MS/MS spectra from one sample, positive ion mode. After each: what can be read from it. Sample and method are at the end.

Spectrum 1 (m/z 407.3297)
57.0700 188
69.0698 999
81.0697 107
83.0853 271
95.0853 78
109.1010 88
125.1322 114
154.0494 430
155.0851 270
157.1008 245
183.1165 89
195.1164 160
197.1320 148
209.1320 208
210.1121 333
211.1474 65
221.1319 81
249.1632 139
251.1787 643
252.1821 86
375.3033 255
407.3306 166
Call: Best ion formula, uncertain: C29H43O+. (p = 0.59). It comes off at 9.6 min.
Annotated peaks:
- 57.0700 C4H9+
- 69.0698 C5H9+
- 81.0697 C6H9+
- 83.0853 C6H11+
- 95.0853 C7H11+
- 109.1010 C8H13+
- 125.1322 C9H17+
- 155.0851 C12H11+
- 157.1008 C12H13+
- 183.1165 C14H15+
- 195.1164 C15H15+
- 197.1320 C15H17+
- 209.1320 C16H17+
- 211.1474 C16H19+
- 221.1319 C17H17+
- 249.1632 C19H21+
- 251.1787 C19H23+
- 375.3033 C28H39+ (loss of CH4O)
- 407.3306 precursor
Candidates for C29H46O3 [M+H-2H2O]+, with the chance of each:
- COC1C=C2C(=CCC3(C)C2CCC3C(C)C=CC(C)C(C)C)C2(C)CCC(O)CC12O: 0.17
- none of these: 0.83

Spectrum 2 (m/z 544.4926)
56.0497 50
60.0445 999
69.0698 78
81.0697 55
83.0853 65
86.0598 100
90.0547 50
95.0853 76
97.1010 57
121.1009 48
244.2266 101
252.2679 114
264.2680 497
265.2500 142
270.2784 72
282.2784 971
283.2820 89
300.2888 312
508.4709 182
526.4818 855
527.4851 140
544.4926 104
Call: Tentatively the lipid Cer 32:0;O4 (C32H65NO5, [M+H]+). (p = 0.59). It comes off at 9.6 min.
Annotated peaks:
- 56.0497 C3H6N+
- 60.0445 C2H6NO+
- 69.0698 C5H9+
- 81.0697 C6H9+
- 83.0853 C6H11+
- 86.0598 C4H8NO+
- 90.0547 C3H8NO2+
- 95.0853 C7H11+
- 97.1010 C7H13+
- 121.1009 C9H13+
- 244.2266 C14H30NO2+
- 252.2679 C17H34N+
- 264.2680 C18H34N+
- 270.2784 C17H36NO+
- 282.2784 C18H36NO+
- 300.2888 C18H38NO2+
- 508.4709 C32H62NO3+ (loss of 2 H2O)
- 526.4818 C32H64NO4+ (loss of H2O)
- 544.4926 precursor

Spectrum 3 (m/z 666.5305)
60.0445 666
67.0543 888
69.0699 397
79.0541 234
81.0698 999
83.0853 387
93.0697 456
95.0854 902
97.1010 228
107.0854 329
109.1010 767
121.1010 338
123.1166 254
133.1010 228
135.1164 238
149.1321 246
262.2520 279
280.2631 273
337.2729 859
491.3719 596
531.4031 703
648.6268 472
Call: Best ion formula, uncertain: C39H72NO7+. Another ion of the same compound would help confirm this. (p = 0.59). It comes off at 9.5 min.
Annotated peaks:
- 67.0543 C5H7+
- 69.0699 C5H9+
- 79.0541 C6H7+
- 81.0698 C6H9+
- 83.0853 C6H11+
- 93.0697 C7H9+
- 95.0854 C7H11+
- 97.1010 C7H13+
- 107.0854 C8H11+
- 109.1010 C8H13+
- 121.1010 C9H13+
- 123.1166 C9H15+
- 133.1010 C10H13+
- 135.1164 C10H15+
- 149.1321 C11H17+
- 262.2520 C18H32N+
- 280.2631 C18H34NO+
- 337.2729 C21H37O3+
- 491.3719 C30H51O5+

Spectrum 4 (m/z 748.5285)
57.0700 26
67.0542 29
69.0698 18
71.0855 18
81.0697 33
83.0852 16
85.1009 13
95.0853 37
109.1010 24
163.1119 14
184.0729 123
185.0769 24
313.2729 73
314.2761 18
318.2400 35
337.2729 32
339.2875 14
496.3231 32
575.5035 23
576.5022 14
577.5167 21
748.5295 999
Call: Small ions: 163.1119 C11H15O+, 109.1010 C8H13+, 95.0853 C7H11+, 85.1009 C6H13+, 83.0852 C6H11+, 81.0697 C6H9+, 71.0855 C5H11+, 69.0698 C5H9+, 67.0542 C5H7+, 57.0700 C4H9+. It comes off at 9.6 min.

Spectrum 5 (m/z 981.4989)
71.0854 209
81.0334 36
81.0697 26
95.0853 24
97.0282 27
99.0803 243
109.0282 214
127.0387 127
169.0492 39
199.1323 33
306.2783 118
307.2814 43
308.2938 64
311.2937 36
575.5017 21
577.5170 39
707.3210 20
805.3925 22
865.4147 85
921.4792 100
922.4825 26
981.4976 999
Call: Best ion formula, uncertain: C48H78NaO19+. Another ion of the same compound would help confirm this. (p = 0.73). It comes off at 9.6 min.
Annotated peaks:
- 71.0854 C5H11+
- 81.0334 C5H5O+
- 81.0697 C6H9+
- 95.0853 C7H11+
- 97.0282 C5H5O2+
- 99.0803 C6H11O+
- 109.0282 C6H5O2+
- 127.0387 C6H7O3+
- 169.0492 C8H9O4+
- 199.1323 C11H19O3+
- 311.2937 C20H39O2+
- 707.3210 C34H52NaO14+
- 865.4147 C42H66NaO17+
- 921.4792 C46H74NaO17+ (loss of C2H4O2)
- 981.4976 precursor

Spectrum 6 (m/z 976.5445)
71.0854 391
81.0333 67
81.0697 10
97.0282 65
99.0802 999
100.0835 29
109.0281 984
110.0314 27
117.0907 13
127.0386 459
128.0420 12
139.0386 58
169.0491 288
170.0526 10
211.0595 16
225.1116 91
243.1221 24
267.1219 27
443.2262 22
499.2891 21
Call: C48H82NO19+; most likely C48H78O19 as [M+NH4]+. No structure assigned. (p = 0.75). It comes off at 9.5 min.
Annotated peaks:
- 71.0854 C5H11+
- 81.0333 C5H5O+
- 97.0282 C5H5O2+
- 99.0802 C6H11O+
- 109.0281 C6H5O2+
- 127.0386 C6H7O3+
- 139.0386 C7H7O3+
- 169.0491 C8H9O4+
- 225.1116 C12H17O4+

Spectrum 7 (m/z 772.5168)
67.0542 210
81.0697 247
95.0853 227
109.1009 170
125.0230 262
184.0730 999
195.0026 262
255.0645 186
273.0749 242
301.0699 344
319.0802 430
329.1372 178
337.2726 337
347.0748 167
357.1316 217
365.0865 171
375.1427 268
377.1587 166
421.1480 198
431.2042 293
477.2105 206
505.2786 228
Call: Small ions: 125.0230 C6H5O3+, 109.1009 C8H13+, 95.0853 C7H11+, 81.0697 C6H9+, 67.0542 C5H7+. It comes off at 9.6 min.

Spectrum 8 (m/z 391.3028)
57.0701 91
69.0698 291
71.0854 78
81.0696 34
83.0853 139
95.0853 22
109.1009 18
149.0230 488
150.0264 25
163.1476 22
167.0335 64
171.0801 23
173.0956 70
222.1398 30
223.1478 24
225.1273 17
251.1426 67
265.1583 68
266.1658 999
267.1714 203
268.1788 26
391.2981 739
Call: Small ions: 83.0853 C6H11+, 71.0854 C5H11+, 69.0698 C5H9+, 57.0701 C4H9+. It comes off at 9.6 min.

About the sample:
Organism: Alternaria
MS platform: Q Exactive
Study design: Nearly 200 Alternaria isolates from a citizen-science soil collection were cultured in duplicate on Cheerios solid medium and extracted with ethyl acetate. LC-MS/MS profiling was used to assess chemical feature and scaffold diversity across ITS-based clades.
Sample: extract: ethyl acetate; method: C18 reverse phase, positive ESI, Q Exactive; material: fungal culture extract; time: 3 weeks
Dataset: Chemical and Genetic Fungal Diversity
